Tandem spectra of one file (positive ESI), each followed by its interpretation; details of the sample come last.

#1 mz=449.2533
449.2546|100 "C25H37O7+ (precursor)"
431.2430|51 "C25H35O6+ (loss of H2O)"
413.2301|20
57.0708|19 "C4H9+"
369.2413|17 "C24H33O3+ (loss of CH4O4)"
387.2513|15
71.0499|12 "C4H7O+"
93.0703|12 "C7H9+"
69.0705|12 "C5H9+"
149.1326|11 "C11H17+"
107.0858|11 "C8H11+"
343.1901|10 "C21H27O4+"
121.1015|8 "C9H13+"
137.0346|6
137.0597|5 "C8H9O2+"
133.0651|5 "C9H9O+"
383.2151|5
83.0498|5 "C5H7O+"
-> Best ion formula, uncertain: C25H37O7+. Observed at 3.2 min.

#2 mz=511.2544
165.1274|100 "C11H17O+"
105.0703|29 "C8H9+"
147.1168|27 "C11H15+"
459.2361|22
119.0859|21 "C9H11+"
163.1119|16 "C11H15O+"
123.0809|14 "C8H11O+"
57.0708|13 "C4H9+"
121.1014|12 "C9H13+"
83.0499|12 "C5H7O+"
93.0703|11 "C7H9+"
145.1012|11 "C11H13+"
109.0652|10 "C7H9O+"
107.0859|10 "C8H11+"
69.0710|10 "C5H9+"
95.0860|9 "C7H11+"
137.1325|9 "C10H17+"
81.0705|9 "C6H9+"
-> Best ion formula, uncertain: C26H39O10+. Observed at 3.2 min.

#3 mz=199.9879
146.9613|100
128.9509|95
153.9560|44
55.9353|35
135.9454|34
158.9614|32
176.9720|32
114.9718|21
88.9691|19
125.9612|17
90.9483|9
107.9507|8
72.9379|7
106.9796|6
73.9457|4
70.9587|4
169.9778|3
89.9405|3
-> Likely inorganic or metal-containing ion. Observed at 3.2 min.

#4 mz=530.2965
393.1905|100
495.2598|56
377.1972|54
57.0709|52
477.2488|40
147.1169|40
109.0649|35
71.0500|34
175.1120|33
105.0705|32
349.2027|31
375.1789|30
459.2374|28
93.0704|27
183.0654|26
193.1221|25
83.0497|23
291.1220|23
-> Losses from the precursor: H2O + NH3 to 495.2598. Fragments with one fitting formula: 147.1169 C11H15+, 105.0705 C8H9+, 93.0704 C7H9+, 83.0497 C5H7O+, 71.0500 C4H7O+, 57.0709 C4H9+. Formula: undetermined. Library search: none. Observed at 3.3 min.

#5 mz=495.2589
57.0708|100 "C4H9+"
105.0704|86 "C8H9+"
123.0807|69 "C8H11O+"
151.0756|66 "C9H11O2+"
149.0961|59 "C10H13O+"
177.0911|52 "C11H13O2+"
231.1383|49 "C15H19O2+"
95.0860|48 "C7H11+"
93.0704|48 "C7H9+"
495.2608|44 "C26H39O9+ (precursor)"
107.0859|44 "C8H11+"
133.0647|39 "C9H9O+"
121.0653|36 "C8H9O+"
145.1013|32 "C11H13+"
71.0501|29 "C4H7O+"
217.0866|29 "C13H13O3+"
95.0495|28 "C6H7O+"
477.2502|27 "C26H37O8+ (loss of H2O)"
-> Best ion formula, uncertain: C26H39O9+. Observed at 3.2 min.

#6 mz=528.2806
409.1851|100 "C21H29O8+"
511.2533|66 "C26H39O10+ (loss of NH3)"
57.0708|51 "C4H9+"
493.2430|49 "C26H37O9+ (loss of H2O + NH3)"
427.1951|48 "C21H31O9+"
113.0598|17 "C6H9O2+"
475.2314|16 "C26H35O8+ (loss of 2 H2O + NH3)"
105.0701|15 "C8H9+"
95.0494|15 "C6H7O+"
189.0912|14 "C12H13O2+"
69.0343|14 "C4H5O+"
71.0498|13 "C4H7O+"
528.2819|13 "C26H42NO10+ (precursor)"
391.1738|13
85.0652|12 "C5H9O+"
137.0595|12 "C8H9O2+"
375.1808|11
119.0858|11 "C9H11+"
-> Best ion formula, uncertain: C26H42NO10+. Observed at 3.4 min.

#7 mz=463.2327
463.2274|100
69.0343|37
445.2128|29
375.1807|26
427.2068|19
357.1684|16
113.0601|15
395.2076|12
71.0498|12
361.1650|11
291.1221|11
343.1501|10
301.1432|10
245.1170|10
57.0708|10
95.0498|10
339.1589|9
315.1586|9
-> Fragments with one fitting formula: 95.0498 C6H7O+, 71.0498 C4H7O+, 69.0343 C4H5O+, 57.0708 C4H9+. Formula: undetermined. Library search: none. Observed at 3.2 min.

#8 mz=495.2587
495.2595|100 "C26H39O9+ (precursor)"
57.0708|69 "C4H9+"
393.1910|66 "C21H29O7+"
477.2466|44
461.2534|41
147.1167|31 "C11H15+"
105.0701|29 "C8H9+"
71.0501|28 "C4H7O+"
197.0810|26 "C10H13O4+"
109.0651|22 "C7H9O+"
175.1117|21 "C12H15O+"
113.0599|21 "C6H9O2+"
85.0654|18 "C5H9O+"
69.0706|18 "C5H9+"
93.0704|17 "C7H9+"
375.1803|17 "C21H27O6+"
107.0860|14 "C8H11+"
193.1224|14 "C12H17O2+"
-> Best ion formula, uncertain: C26H39O9+. Observed at 3.2 min.

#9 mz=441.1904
303.1223|100 "C17H19O5+"
423.1795|100 "C25H27O6+ (loss of H2O)"
231.0650|69 "C13H11O4+"
249.0755|36 "C13H13O5+"
351.1219|35 "C21H19O5+ (loss of C4H10O2)"
285.1117|31 "C17H17O4+"
441.1857|12
369.1312|9
189.0180|8
321.1332|7 "C17H21O6+"
135.0805|7 "C9H11O+"
147.0440|5 "C9H7O2+"
195.0290|5 "C9H7O5+"
189.0547|5 "C11H9O3+"
109.0650|4 "C7H9O+"
297.0760|4 "C17H13O5+"
219.0649|4 "C12H11O4+"
207.0294|4
-> C25H29O7+; most likely C25H28O7 as [M+H]+. No structure assigned. Observed at 3.4 min.

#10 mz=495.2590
495.2592|100 "C26H39O9+ (precursor)"
57.0708|27 "C4H9+"
477.2495|14 "C26H37O8+ (loss of H2O)"
450.2572|11
71.0501|8 "C4H7O+"
459.2381|7 "C26H35O7+ (loss of 2 H2O)"
305.1392|5 "C17H21O5+"
271.1325|5 "C17H19O3+"
95.0496|4 "C6H7O+"
113.0601|4 "C6H9O2+"
215.1068|4 "C14H15O2+"
317.1768|4 "C19H25O4+"
243.1019|4 "C15H15O3+"
85.0655|4 "C5H9O+"
123.0807|4 "C8H11O+"
83.0497|4 "C5H7O+"
93.0702|4 "C7H9+"
69.0706|4 "C5H9+"
-> Best ion formula, uncertain: C26H39O9+. Observed at 3.3 min.

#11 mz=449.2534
431.2431|100 "C25H35O6+ (loss of H2O)"
449.2547|67 "C25H37O7+ (precursor)"
413.2326|40 "C25H33O5+ (loss of 2 H2O)"
137.0347|17
325.1797|16
395.2228|14 "C25H31O4+ (loss of 3 H2O)"
93.0705|14 "C7H9+"
343.1898|12 "C21H27O4+"
95.0498|12 "C6H7O+"
215.1069|12 "C14H15O2+"
71.0499|11 "C4H7O+"
109.0652|7 "C7H9O+"
383.2357|7
363.1795|6 "C20H27O6+ (loss of C5H10O)"
67.0548|6 "C5H7+"
145.1016|6 "C11H13+"
69.0706|6 "C5H9+"
105.0704|6 "C8H9+"
-> C25H37O7+; most likely C25H36O7 as [M+H]+. No structure assigned. Observed at 3.3 min.

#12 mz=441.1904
303.1223|100 "C17H19O5+"
423.1796|75 "C25H27O6+ (loss of H2O)"
231.0649|44 "C13H11O4+"
285.1118|25 "C17H17O4+"
249.0753|25 "C13H13O5+"
351.1224|14 "C21H19O5+ (loss of C4H10O2)"
369.1285|5
135.0805|5 "C9H11O+"
189.0184|5
441.1876|5 "C25H29O7+ (precursor)"
109.0647|5 "C7H9O+"
219.0648|4
207.0282|4
189.0550|4
81.0705|4
-> C25H29O7+; most likely C25H28O7 as [M+H]+. No structure assigned. Observed at 3.4 min.

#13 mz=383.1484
311.0909|100 "C18H15O5+ (loss of C4H8O)"
383.1484|40 "C22H23O6+ (precursor)"
281.0805|17 "C17H13O4+"
365.1382|10 "C22H21O5+ (loss of H2O)"
-> Best ion formula, uncertain: C22H23O6+. Observed at 3.4 min.

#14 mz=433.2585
415.2480|100 "C25H35O5+ (loss of H2O)"
433.2590|77 "C25H37O6+ (precursor)"
397.2381|17 "C25H33O4+ (loss of 2 H2O)"
327.1949|15 "C21H27O3+"
345.2047|15
275.2008|7 "C18H27O2+"
387.2510|7
71.0500|7 "C4H7O+"
309.1849|6
257.1902|6 "C18H25O+"
379.2272|6 "C25H31O3+ (loss of 3 H2O)"
369.2414|6 "C24H33O3+ (loss of CH2O2 + H2O)"
285.1852|5 "C19H25O2+"
373.2012|5 "C22H29O5+ (loss of C3H8O)"
121.0401|4
303.1595|4
285.1494|4
355.1905|4
-> C25H37O6+; most likely C25H36O6 as [M+H]+. No structure assigned. Observed at 3.2 min.

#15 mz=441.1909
441.1895|100 "C25H29O7+ (precursor)"
303.1228|87 "C17H19O5+"
231.0651|45 "C13H11O4+"
249.0754|38 "C13H13O5+"
285.1122|16 "C17H17O4+"
423.1790|13 "C25H27O6+ (loss of H2O)"
321.1330|13 "C17H21O6+"
135.0802|11 "C9H11O+"
195.0286|10 "C9H7O5+"
189.0182|9
369.1316|9
109.0652|4 "C7H9O+"
81.0703|4 "C6H9+"
147.0438|4 "C9H7O2+"
189.0546|3
177.0549|3
297.0773|3
95.0859|3
-> C25H29O7+; most likely C25H28O7 as [M+H]+. No structure assigned. Observed at 3.3 min.

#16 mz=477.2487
477.2468|100 "C26H37O8+ (precursor)"
393.1909|97 "C21H29O7+ (loss of C5H8O)"
375.1795|76 "C21H27O6+"
57.0708|62 "C4H9+"
305.1383|43 "C17H21O5+"
459.2358|40
357.1683|21
163.1121|19 "C11H15O+"
285.1127|16 "C17H17O4+"
287.1273|16 "C17H19O4+"
85.0653|15 "C5H9O+"
71.0500|14 "C4H7O+"
83.0496|13 "C5H7O+"
95.0495|12 "C6H7O+"
241.1228|12 "C16H17O2+"
359.1848|12 "C21H27O5+"
109.0651|12 "C7H9O+"
121.0647|12 "C8H9O+"
-> Best ion formula, uncertain: C26H37O8+. Observed at 3.1 min.

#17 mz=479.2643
479.2644|100 "C26H39O8+ (precursor)"
461.2630|20
57.0709|18 "C4H9+"
443.2449|12 "C26H35O6+ (loss of 2 H2O)"
71.0500|8 "C4H7O+"
359.1855|6 "C21H27O5+"
255.1388|5 "C17H19O2+"
85.0654|5 "C5H9O+"
95.0493|4 "C6H7O+"
399.2524|4 "C25H35O4+ (loss of CH4O4)"
341.1749|4
189.0915|4 "C12H13O2+"
83.0497|4 "C5H7O+"
241.1226|4 "C16H17O2+"
247.1329|4 "C15H19O3+"
445.2581|4
315.1956|4 "C20H27O3+"
93.0703|4 "C7H9+"
-> Composition C26H39O8+; not identified further. This scan alone may not settle the call. Observed at 3.1 min.

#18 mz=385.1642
179.0337|100 "C9H7O4+"
313.1067|77 "C18H17O5+ (loss of C4H8O)"
197.0443|37 "C9H9O5+"
251.0911|29 "C13H15O5+"
385.1644|19 "C22H25O6+ (precursor)"
205.0495|7 "C11H9O4+"
233.0804|6 "C13H13O4+"
149.0237|3
167.0337|3
121.0649|2
-> C22H25O6+; most likely C22H24O6 as [M+H]+. No structure assigned. Observed at 3.4 min.

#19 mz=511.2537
57.0708|100 "C4H9+"
511.2526|83 "C26H39O10+ (precursor)"
393.1897|54 "C21H29O7+"
477.2462|39
113.0600|30 "C6H9O2+"
197.0802|29 "C10H13O4+"
71.0498|24 "C4H7O+"
85.0653|22 "C5H9O+"
95.0497|21 "C6H7O+"
171.0652|21 "C8H11O4+"
93.0705|20 "C7H9+"
109.0651|18 "C7H9O+"
69.0341|17 "C4H5O+"
179.0705|16 "C10H11O3+"
121.0649|16 "C8H9O+"
105.0702|16 "C8H9+"
83.0496|14 "C5H7O+"
107.0858|13 "C8H11+"
-> Best ion formula, uncertain: C26H39O10+. Observed at 3.4 min.

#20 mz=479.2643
479.2679|100 "C26H39O8+ (precursor)"
461.2579|45
69.0344|44 "C4H5O+"
443.2437|37 "C26H35O6+ (loss of 2 H2O)"
57.0708|36 "C4H9+"
191.1070|24 "C12H15O2+"
359.1850|19 "C21H27O5+"
71.0500|17 "C4H7O+"
233.1180|16 "C14H17O3+"
193.1227|15 "C12H17O2+"
445.2620|13
251.1273|11 "C14H19O4+"
149.0600|11 "C9H9O2+"
105.0704|11 "C8H9+"
83.0497|11 "C5H7O+"
377.1960|11 "C21H29O6+"
107.0861|10 "C8H11+"
93.0704|10 "C7H9+"
-> Composition C26H39O8+; not identified further. Observed at 3.2 min.

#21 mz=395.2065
305.1382|100 "C17H21O5+ (loss of C4H10O2)"
395.2065|58 "C21H31O7+ (precursor)"
377.1957|37 "C21H29O6+ (loss of H2O)"
287.1278|30
323.1483|26 "C17H23O6+ (loss of C4H8O)"
359.1839|20
247.0966|19 "C14H15O4+"
229.0854|18
57.0708|17 "C4H9+"
233.0809|15 "C13H13O4+"
59.0501|11 "C3H7O+"
251.0916|10 "C13H15O5+"
341.1749|10 "C21H25O4+ (loss of 3 H2O)"
221.0813|9 "C12H13O4+"
289.1429|6 "C17H21O4+"
69.0343|6 "C4H5O+"
259.1328|6 "C16H19O3+"
275.1279|6 "C16H19O4+"
-> Best ion formula, uncertain: C21H31O7+. Observed at 3.2 min.

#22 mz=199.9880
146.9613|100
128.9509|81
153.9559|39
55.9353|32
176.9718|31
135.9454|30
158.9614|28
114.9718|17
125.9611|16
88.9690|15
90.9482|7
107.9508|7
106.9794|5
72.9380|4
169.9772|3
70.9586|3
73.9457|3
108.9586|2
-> Likely inorganic or metal-containing ion. Observed at 3.2 min.

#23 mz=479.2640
479.2642|100 "C26H39O8+ (precursor)"
445.2581|29
57.0708|24 "C4H9+"
461.2567|8 "C26H37O7+ (loss of H2O)"
71.0499|7 "C4H7O+"
443.2426|6 "C26H35O6+ (loss of 2 H2O)"
377.1953|6 "C21H29O6+"
69.0706|6 "C5H9+"
427.2479|5
85.0655|5 "C5H9O+"
95.0496|4 "C6H7O+"
229.1222|4 "C15H17O2+"
187.1123|4 "C13H15O+"
173.0969|4 "C12H13O+"
113.0601|4 "C6H9O2+"
161.0958|4 "C11H13O+"
359.1859|3 "C21H27O5+"
255.1397|3 "C17H19O2+"
-> Composition C26H39O8+; not identified further. Observed at 3.3 min.

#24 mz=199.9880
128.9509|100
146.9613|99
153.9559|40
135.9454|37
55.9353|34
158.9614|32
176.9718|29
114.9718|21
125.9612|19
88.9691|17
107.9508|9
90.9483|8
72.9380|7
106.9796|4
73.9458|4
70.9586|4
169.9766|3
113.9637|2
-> Likely inorganic or metal-containing ion. Observed at 3.2 min.

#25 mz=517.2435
517.2404|100 "C26H38NaO9+ (precursor)"
485.2156|51 "C25H34NaO8+ (loss of CH4O)"
499.2308|12 "C26H36NaO8+ (loss of H2O)"
473.2514|4 "C25H38NaO7+ (loss of CO2)"
383.2117|2
485.2880|2
383.2509|1
121.1017|1
317.1726|1
499.2960|1
90.1256|1
455.2465|1
291.1197|1
375.1743|1
105.0696|1
345.1302|1
95.0864|1
245.1174|1
-> Best ion formula, uncertain: C26H38NaO9+. Another ion of the same compound would help confirm this. Observed at 3.2 min.

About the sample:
Organism or sample type: Mallotus paniculatus
Instrument: Q Exactive
Sample: extract: ethyl acetate (100%); method: Q Exactive, reverse phase C18, ESI positive; material: leaves
Dataset: sdiv ecometabolomics toydataset
